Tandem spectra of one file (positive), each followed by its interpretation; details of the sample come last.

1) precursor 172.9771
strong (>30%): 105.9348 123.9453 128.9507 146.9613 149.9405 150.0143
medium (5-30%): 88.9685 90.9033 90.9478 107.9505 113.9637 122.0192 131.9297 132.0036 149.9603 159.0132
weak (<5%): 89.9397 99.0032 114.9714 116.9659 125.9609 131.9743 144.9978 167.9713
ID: Reads as inorganic or metal-containing ion. Elutes at 0.8 min.

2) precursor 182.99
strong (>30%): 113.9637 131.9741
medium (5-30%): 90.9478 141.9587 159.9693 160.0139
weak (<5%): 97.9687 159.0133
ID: Reads as inorganic or metal-containing ion. Elutes at 0.8 min.

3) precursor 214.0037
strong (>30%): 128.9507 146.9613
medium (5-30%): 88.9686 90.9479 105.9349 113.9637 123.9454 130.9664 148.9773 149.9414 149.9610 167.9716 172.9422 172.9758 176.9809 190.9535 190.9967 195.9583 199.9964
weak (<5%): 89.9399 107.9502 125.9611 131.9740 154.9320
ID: Reads as inorganic or metal-containing ion. Elutes at 0.8 min.

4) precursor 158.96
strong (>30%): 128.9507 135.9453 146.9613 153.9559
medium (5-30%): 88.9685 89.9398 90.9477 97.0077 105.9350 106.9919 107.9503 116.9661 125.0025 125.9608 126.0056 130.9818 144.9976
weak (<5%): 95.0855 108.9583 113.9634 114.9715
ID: Reads as inorganic or metal-containing ion. Elutes at 0.8 min.

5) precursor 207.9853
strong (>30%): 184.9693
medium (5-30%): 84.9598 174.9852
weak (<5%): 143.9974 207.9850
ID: Reads as inorganic or metal-containing ion. Elutes at 0.8 min.

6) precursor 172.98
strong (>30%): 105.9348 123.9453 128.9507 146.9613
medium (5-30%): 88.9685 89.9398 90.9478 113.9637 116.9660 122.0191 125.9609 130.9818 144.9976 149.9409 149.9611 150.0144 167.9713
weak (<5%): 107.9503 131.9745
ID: Reads as inorganic or metal-containing ion. Elutes at 0.9 min.

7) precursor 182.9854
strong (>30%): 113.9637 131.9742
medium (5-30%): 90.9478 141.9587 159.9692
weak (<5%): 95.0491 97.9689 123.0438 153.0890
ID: Reads as inorganic or metal-containing ion. Elutes at 1.0 min.

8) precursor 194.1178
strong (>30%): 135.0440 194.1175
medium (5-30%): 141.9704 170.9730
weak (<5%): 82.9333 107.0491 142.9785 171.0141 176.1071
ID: By mass alone: 107.0491 C7H7O+. No confident formula. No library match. Elutes at 1.0 min.

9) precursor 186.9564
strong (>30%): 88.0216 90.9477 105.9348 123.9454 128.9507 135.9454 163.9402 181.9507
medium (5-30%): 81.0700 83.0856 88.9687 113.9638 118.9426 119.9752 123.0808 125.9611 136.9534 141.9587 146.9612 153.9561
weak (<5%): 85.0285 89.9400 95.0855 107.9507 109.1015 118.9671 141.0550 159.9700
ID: Reads as inorganic or metal-containing ion. Elutes at 1.0 min.

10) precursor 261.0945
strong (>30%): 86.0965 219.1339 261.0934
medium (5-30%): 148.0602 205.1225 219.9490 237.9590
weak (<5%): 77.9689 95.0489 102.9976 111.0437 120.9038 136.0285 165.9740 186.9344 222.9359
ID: By mass alone: 95.0489 C6H7O+, 86.0965 C5H12N+. Possible markers: 86.0965 (leucine or isoleucine immonium). No confident formula. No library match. Elutes at 1.0 min.

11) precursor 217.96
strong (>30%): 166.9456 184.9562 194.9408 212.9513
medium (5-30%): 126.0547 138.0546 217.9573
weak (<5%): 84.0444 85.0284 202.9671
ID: Reads as inorganic or metal-containing ion. Elutes at 1.0 min.

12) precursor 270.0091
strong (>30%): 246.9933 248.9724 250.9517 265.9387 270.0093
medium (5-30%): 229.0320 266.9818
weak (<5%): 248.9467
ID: Reads as inorganic or metal-containing ion. Elutes at 1.1 min.

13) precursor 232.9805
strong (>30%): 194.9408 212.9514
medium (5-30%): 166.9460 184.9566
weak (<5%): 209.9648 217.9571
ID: Reads as inorganic or metal-containing ion. Elutes at 1.1 min.

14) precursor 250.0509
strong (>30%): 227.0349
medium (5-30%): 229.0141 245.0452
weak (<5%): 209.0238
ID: Reads as metal adduct ion. Elutes at 1.1 min.

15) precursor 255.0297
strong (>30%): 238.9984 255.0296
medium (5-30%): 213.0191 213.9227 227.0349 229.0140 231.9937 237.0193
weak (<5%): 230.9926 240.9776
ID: No confident formula. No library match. Elutes at 1.1 min.

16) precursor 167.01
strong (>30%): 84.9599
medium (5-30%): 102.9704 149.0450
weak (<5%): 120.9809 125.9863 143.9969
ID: Probably not a sample metabolite as such: calcium adduct ion, CaC3H8N2O2Na+. Elutes at 1.1 min.

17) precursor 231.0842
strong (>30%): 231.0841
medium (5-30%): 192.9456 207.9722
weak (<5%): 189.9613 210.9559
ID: Reads as inorganic or metal-containing ion. This scan alone may not settle the call. Elutes at 1.1 min.

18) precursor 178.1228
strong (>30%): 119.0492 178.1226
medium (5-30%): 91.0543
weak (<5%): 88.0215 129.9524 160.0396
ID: By mass alone: 91.0543 C7H7+. Possible markers: 91.0543 (benzyl or tropylium). No confident formula. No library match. Elutes at 1.2 min.

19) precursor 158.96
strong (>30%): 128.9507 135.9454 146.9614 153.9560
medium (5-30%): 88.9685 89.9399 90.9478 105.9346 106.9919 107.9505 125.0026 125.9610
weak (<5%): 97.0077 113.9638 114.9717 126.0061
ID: Reads as inorganic or metal-containing ion. Elutes at 1.4 min.

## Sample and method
Source given for the study: environmental samples
Mass spectrometer: Q Exactive
Study design: Non-targeted LC-MS/MS of dissolved organic matter extracted from coral reef seawater collected during a cruise across several reef sites. The design compares reef water samples from different sites, with system blanks as controls.
Setting: coral reef
Material: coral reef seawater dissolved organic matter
Extract: PPL solid phase extraction
Data set: Coral Reef DOM - HRAMP
